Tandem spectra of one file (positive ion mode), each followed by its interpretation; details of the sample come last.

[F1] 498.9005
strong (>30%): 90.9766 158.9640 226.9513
Likely salt cluster ion: C7H3O10F6Na6+. RT = 494 s

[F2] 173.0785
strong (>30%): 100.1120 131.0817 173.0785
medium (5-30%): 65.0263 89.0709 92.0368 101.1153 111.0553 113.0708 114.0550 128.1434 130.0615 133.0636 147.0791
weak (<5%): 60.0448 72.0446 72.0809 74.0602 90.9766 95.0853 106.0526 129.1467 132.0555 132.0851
Ion formula probably C6H14NaO4+. This spectrum alone may not be enough to confirm it. Some main peaks are unassigned, so the spectrum may be mixed. RT = 494 s

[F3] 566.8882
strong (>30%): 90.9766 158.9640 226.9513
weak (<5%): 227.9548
Likely inorganic or metal-containing ion. RT = 496 s

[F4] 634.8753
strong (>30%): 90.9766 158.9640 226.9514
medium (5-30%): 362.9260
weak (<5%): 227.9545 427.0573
Likely inorganic or metal-containing ion. RT = 496 s

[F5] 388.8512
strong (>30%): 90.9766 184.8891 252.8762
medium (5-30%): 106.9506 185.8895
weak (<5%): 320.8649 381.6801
Likely inorganic or metal-containing ion. RT = 497 s

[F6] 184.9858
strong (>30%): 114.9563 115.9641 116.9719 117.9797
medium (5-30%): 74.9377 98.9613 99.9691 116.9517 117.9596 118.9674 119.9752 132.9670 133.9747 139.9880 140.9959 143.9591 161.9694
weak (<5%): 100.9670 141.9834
Likely inorganic or metal-containing ion. RT = 498 s

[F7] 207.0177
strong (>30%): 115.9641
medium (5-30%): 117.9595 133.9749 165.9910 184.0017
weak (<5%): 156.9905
Likely inorganic or metal-containing ion. RT = 498 s

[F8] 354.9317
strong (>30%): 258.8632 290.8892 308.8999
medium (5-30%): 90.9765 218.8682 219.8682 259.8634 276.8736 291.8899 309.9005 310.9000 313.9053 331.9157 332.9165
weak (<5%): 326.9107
Likely inorganic or metal-containing ion. RT = 499 s

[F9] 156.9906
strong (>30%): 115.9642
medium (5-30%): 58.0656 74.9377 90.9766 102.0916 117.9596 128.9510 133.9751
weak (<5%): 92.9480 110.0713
Likely inorganic or metal-containing ion. This scan alone may not settle the call. RT = 499 s

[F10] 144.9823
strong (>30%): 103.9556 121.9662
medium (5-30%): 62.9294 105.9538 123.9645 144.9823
Likely inorganic or metal-containing ion. RT = 500 s

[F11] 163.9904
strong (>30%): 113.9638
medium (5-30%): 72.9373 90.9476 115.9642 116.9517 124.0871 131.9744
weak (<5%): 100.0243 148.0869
Likely inorganic or metal-containing ion. RT = 500 s

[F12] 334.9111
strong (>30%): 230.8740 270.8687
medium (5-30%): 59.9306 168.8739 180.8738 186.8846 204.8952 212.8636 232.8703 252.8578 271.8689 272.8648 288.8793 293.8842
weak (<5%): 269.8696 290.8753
Likely inorganic or metal-containing ion. RT = 500 s

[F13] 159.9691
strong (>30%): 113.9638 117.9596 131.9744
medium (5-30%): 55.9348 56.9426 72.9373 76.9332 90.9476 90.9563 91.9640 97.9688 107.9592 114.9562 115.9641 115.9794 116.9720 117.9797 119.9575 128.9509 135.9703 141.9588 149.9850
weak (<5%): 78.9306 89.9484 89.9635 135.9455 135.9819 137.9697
Likely inorganic or metal-containing ion. RT = 501 s

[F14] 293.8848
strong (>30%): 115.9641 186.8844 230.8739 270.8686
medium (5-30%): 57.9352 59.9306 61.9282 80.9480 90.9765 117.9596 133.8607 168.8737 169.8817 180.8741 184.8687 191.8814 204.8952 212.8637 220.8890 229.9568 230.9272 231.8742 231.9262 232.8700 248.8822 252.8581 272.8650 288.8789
Likely inorganic or metal-containing ion. RT = 501 s

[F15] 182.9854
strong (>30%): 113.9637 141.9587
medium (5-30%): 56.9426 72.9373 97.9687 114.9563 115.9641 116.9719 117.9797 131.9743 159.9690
Likely inorganic or metal-containing ion. RT = 501 s

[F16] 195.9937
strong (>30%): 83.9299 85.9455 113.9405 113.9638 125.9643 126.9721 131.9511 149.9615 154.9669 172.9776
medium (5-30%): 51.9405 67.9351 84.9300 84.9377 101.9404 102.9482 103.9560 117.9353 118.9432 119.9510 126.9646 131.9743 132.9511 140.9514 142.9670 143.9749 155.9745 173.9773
Likely inorganic or metal-containing ion. RT = 502 s

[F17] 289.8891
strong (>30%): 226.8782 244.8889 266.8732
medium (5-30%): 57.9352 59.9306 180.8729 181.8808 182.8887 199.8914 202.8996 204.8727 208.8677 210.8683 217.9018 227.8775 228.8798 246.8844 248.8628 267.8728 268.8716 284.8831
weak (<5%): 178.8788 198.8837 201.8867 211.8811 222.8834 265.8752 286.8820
Likely inorganic or metal-containing ion. RT = 502 s

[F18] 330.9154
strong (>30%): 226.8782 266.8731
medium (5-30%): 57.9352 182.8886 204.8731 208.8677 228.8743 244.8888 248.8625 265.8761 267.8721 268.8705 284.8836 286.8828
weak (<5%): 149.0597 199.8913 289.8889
Likely inorganic or metal-containing ion. RT = 502 s

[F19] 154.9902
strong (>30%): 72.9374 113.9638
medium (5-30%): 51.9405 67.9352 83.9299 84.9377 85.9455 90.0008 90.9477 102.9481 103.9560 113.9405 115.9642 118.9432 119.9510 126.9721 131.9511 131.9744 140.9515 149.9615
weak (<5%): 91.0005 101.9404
Likely inorganic or metal-containing ion. RT = 503 s

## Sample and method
Mass spectrometer: Q Exactive
Run type: blank
Title: Mice GI lumen contents
